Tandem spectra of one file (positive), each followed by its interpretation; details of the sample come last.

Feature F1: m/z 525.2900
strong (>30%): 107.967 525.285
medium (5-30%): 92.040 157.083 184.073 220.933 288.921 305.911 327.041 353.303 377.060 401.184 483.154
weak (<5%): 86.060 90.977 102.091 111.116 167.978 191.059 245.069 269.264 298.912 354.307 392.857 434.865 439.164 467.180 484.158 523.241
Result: Fragments with one fitting formula: 102.091 C5H12NO+, 86.060 C4H8NO+. No formula scored well. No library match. Retention 13.7 min.

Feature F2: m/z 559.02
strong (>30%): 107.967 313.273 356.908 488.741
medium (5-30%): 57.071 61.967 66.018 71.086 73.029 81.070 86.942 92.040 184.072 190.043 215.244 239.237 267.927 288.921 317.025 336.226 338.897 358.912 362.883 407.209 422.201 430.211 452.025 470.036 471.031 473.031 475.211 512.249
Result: Fragments with one fitting formula: 81.070 C6H9+, 73.029 C3H5O2+, 71.086 C5H11+, 57.071 C4H9+. No formula scored well. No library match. Retention 13.5 min.

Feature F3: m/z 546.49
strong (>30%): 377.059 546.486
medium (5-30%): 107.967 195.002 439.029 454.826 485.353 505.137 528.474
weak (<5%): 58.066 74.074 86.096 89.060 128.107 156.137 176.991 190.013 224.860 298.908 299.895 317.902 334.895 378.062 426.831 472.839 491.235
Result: Fragments with one fitting formula: 89.060 C4H9O2+, 86.096 C5H12N+, 58.066 C3H8N+. No formula scored well. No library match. Retention 13.6 min.

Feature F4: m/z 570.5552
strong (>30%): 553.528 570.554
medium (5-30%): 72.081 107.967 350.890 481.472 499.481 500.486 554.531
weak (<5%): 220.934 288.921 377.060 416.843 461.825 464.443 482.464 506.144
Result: Reads as inorganic or metal-containing ion. Retention 13.5 min.

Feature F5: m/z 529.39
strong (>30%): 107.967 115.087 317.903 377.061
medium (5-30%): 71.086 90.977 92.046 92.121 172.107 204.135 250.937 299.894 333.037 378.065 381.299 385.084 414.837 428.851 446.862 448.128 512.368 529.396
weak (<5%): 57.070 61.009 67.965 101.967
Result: Fragments with one fitting formula: 115.087 C5H11N2O+, 71.086 C5H11+. No formula scored well. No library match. Retention 13.4 min.

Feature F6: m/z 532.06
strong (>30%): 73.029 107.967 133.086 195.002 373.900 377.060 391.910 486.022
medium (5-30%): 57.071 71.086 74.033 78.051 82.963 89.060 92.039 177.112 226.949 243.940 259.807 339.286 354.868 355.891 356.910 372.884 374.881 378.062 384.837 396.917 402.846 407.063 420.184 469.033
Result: Fragments with one fitting formula: 89.060 C4H9O2+, 73.029 C3H5O2+, 71.086 C5H11+, 57.071 C4H9+. No formula scored well. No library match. Retention 13.5 min.

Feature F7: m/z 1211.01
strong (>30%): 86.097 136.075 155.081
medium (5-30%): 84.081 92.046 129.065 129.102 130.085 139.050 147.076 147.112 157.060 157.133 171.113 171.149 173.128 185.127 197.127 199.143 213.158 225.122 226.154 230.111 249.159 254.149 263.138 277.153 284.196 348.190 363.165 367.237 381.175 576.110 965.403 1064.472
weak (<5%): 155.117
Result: Fragments with one fitting formula: 171.113 C8H15N2O2+, 86.097 C5H12N+, 84.081 C5H10N+. No formula scored well. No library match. Retention 13.4 min.

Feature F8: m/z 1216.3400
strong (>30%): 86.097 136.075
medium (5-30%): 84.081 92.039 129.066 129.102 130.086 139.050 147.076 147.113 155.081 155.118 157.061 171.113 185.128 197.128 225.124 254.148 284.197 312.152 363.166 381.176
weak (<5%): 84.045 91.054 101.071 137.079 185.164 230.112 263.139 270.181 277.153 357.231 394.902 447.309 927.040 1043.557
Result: Fragments with one fitting formula: 157.061 C6H9N2O3+, 147.113 C6H15N2O2+, 139.050 C6H7N2O2+, 129.066 C5H9N2O2+, 86.097 C5H12N+, 84.081 C5H10N+. No formula scored well. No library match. Retention 13.4 min.

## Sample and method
Organism: Nostoc punctiforme
Mass spectrometer: Q Exactive
Study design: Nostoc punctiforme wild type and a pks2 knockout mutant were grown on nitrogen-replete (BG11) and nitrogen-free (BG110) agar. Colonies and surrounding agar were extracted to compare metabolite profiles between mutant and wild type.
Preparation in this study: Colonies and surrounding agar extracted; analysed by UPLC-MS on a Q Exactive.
Strain: ATCC 29133 (PCC 73102)
Extract: colony and surrounding agar
Genotype: wild type
Project: Nostoc punctiforme ATCC 29133
